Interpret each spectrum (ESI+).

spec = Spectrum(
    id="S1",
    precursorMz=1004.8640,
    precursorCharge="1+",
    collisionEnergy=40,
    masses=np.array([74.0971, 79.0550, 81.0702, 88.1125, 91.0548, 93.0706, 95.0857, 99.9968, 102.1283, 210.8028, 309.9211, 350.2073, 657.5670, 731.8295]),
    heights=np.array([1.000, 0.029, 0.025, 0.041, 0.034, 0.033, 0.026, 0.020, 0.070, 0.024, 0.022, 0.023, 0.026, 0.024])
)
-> Tentative composition C65H114NO6+. Class: Glycerolipids. It comes off at 16.0 min.

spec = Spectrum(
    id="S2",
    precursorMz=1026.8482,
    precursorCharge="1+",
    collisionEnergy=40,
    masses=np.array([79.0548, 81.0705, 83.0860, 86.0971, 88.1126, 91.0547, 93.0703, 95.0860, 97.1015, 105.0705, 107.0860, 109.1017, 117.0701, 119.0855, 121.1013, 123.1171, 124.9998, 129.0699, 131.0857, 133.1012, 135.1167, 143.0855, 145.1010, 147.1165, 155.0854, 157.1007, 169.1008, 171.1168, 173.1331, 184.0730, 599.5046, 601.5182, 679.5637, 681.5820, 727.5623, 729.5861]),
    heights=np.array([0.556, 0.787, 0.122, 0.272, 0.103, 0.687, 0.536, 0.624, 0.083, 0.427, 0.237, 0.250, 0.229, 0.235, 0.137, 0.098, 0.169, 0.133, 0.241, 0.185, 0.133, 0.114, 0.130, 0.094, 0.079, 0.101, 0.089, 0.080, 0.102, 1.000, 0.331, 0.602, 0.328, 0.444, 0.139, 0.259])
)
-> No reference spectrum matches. Formula: undetermined. Fragments with one fitting formula: 109.1017 C8H13+, 105.0705 C8H9+, 95.0860 C7H11+, 93.0703 C7H9+, 91.0547 C7H7+, 86.0971 C5H12N+, 81.0705 C6H9+, 79.0548 C6H7+. Often a marker: 91.0547 (benzyl or tropylium); isomers are possible. It comes off at 16.0 min.

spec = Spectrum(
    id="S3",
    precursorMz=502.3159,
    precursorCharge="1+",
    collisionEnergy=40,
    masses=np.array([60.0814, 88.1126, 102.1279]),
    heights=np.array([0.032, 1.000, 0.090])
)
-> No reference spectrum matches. Tentative formulas, best first: C29H44NO6+ (score 0.68, explains 75%). Fragments with one fitting formula: 102.1279 C6H16N+, 88.1126 C5H14N+. It comes off at 16.0 min.

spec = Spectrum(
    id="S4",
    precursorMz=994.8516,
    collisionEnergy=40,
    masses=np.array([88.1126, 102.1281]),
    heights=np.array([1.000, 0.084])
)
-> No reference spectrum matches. Formula: undetermined. Fragments with one fitting formula: 102.1281 C6H16N+, 88.1126 C5H14N+. The spectrum may be mixed. It comes off at 16.0 min.

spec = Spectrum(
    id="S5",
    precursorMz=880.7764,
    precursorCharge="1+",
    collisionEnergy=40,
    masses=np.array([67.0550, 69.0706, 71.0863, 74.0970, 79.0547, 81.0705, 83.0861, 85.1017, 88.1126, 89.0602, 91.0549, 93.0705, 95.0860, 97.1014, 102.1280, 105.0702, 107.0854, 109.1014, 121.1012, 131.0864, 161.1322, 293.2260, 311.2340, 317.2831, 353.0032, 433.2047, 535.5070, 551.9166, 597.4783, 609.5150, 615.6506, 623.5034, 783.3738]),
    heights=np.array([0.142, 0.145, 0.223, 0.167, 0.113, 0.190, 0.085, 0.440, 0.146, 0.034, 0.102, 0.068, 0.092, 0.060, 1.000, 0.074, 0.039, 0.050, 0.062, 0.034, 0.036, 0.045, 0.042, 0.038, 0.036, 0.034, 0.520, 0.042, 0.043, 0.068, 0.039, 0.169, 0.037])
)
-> Tentative composition C57H102NO5+. It comes off at 16.0 min.

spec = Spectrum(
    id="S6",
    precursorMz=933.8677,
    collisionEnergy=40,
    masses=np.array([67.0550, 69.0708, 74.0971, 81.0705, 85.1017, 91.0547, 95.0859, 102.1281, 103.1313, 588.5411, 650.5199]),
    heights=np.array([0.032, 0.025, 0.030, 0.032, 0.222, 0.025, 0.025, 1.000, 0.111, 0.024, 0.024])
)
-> Tentative composition C59H114NO6+. What was isolated is the M+1 isotope of that ion. The spectrum may be mixed. It comes off at 16.1 min.

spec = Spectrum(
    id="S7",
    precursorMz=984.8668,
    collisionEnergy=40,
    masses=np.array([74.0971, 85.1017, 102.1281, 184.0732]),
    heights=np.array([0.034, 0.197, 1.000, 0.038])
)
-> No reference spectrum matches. Formula: undetermined. Fragments with one fitting formula: 102.1281 C6H16N+, 85.1017 C6H13+. The spectrum may be mixed. It comes off at 16.2 min.

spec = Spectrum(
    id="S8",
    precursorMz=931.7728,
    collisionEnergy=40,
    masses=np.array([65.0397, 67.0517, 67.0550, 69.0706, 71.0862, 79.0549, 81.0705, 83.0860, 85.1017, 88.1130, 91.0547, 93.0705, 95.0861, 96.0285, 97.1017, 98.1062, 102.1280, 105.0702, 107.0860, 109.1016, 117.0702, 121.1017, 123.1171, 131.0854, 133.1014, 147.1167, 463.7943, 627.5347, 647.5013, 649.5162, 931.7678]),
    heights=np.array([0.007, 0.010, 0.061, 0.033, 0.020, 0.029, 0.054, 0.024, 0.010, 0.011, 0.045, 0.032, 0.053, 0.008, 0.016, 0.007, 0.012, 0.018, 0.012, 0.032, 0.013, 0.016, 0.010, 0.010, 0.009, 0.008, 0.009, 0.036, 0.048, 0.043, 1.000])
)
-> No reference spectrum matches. Formula: undetermined. Fragments with one fitting formula: 109.1016 C8H13+, 95.0861 C7H11+, 93.0705 C7H9+, 91.0547 C7H7+, 81.0705 C6H9+, 79.0549 C6H7+, 69.0706 C5H9+, 67.0550 C5H7+. Often a marker: 91.0547 (benzyl or tropylium); isomers are possible. The spectrum may be mixed. It comes off at 16.3 min.

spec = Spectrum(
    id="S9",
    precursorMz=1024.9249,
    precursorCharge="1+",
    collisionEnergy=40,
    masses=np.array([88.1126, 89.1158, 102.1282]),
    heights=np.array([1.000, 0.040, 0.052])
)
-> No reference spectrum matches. Formula: undetermined. Fragments with one fitting formula: 102.1282 C6H16N+, 88.1126 C5H14N+. It comes off at 16.5 min.

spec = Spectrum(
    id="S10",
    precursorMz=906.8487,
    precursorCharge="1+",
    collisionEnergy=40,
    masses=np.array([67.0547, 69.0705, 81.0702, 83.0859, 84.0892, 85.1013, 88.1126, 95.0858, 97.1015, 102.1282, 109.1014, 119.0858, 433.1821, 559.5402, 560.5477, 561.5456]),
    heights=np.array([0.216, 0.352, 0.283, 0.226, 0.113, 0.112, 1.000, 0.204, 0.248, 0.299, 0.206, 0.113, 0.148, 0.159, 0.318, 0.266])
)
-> Tentative composition C57H112NO6+. A better scan would help confirm this. It comes off at 16.5 min.

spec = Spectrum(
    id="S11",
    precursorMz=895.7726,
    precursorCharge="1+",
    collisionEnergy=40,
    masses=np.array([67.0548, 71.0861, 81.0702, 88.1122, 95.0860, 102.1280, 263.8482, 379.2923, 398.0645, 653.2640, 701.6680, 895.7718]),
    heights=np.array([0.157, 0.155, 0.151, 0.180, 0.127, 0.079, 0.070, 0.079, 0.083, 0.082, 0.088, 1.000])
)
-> Tentative composition C56H104NaO6+. Class: Glycerolipids. A better scan would help confirm this. It comes off at 16.6 min.

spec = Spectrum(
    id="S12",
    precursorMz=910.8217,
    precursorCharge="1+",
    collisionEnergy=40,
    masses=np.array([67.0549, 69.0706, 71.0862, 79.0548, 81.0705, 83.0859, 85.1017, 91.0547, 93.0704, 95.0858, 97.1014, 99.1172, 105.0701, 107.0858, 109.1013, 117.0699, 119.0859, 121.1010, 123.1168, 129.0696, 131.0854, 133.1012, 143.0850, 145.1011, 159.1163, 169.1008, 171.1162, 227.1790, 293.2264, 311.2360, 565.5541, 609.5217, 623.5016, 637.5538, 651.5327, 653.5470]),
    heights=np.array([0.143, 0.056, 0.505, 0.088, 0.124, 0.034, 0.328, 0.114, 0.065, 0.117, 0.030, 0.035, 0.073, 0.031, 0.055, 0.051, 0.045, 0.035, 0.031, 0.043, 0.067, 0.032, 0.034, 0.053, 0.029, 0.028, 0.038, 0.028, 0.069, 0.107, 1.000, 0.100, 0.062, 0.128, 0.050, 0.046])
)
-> Tentative composition C59H108NO5+. It comes off at 16.6 min.

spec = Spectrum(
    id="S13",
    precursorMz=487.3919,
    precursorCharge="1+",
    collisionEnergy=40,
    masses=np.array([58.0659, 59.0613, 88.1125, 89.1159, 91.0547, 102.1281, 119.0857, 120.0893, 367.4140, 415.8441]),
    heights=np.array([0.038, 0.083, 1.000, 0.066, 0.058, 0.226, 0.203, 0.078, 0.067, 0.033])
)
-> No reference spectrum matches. Tentative formulas, best first: C27H55N2O3S+ (score 0.44, explains 81%); C30H51N2O3+ (score 0.08, explains 81%). Fragments with one fitting formula: 119.0857 C9H11+, 102.1281 C6H16N+, 91.0547 C7H7+, 88.1125 C5H14N+, 59.0613 C2H7N2+. It comes off at 16.6 min.

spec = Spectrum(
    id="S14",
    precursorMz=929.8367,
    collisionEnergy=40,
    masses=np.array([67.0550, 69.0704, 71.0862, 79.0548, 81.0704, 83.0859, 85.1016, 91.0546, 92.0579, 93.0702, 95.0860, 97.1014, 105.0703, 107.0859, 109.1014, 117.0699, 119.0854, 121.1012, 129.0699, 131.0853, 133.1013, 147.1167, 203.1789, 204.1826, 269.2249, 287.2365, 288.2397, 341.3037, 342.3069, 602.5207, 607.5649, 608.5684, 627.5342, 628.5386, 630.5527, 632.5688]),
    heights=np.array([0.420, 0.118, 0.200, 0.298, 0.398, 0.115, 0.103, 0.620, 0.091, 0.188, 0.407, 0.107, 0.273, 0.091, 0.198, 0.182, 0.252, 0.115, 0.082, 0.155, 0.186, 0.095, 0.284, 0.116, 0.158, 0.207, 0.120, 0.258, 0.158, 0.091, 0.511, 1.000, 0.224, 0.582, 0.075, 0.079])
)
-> The ion is C59H110NO6+. Class: Glycerolipids. What was isolated is the M+1 isotope of that ion. It comes off at 16.6 min.

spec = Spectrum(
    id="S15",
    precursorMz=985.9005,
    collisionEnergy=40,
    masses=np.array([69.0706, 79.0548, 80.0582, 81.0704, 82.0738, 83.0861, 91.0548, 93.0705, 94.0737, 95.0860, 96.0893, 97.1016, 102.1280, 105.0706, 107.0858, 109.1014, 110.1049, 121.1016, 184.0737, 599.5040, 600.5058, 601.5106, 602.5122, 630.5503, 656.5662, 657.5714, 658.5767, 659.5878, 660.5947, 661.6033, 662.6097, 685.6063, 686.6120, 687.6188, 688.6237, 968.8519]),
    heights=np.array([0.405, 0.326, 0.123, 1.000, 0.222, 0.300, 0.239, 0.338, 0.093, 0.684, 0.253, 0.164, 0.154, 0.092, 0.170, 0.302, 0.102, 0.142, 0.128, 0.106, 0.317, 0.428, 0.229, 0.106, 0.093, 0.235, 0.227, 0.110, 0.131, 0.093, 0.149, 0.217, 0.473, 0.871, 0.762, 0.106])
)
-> Tentative composition C63H118NO6+. What was isolated is the M+1 isotope of that ion. It comes off at 16.7 min.

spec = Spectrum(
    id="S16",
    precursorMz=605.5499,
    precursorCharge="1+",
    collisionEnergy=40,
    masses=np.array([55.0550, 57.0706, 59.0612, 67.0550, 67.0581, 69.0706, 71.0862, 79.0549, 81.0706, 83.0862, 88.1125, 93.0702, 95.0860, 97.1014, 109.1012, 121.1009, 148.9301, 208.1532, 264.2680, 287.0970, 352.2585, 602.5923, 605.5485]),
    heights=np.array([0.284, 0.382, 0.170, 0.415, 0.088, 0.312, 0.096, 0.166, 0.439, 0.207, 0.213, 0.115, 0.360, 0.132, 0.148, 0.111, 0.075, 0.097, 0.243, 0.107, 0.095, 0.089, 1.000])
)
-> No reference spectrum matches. Formula: undetermined. Fragments with one fitting formula: 95.0860 C7H11+, 88.1125 C5H14N+, 83.0862 C6H11+, 81.0706 C6H9+, 69.0706 C5H9+, 67.0550 C5H7+, 57.0706 C4H9+, 55.0550 C4H7+. It comes off at 16.7 min.

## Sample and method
Sample origin: Mus musculus
Instrument: Thermo Q Exactive Plus Orbitrap
This injection: material: heart; treatment: transverse aortic constriction; method: positive ion mode, reversed phase C18; time: 2 weeks post-surgery; genotype: Fgf21 floxed control (wild type); sample source: Heart
Study: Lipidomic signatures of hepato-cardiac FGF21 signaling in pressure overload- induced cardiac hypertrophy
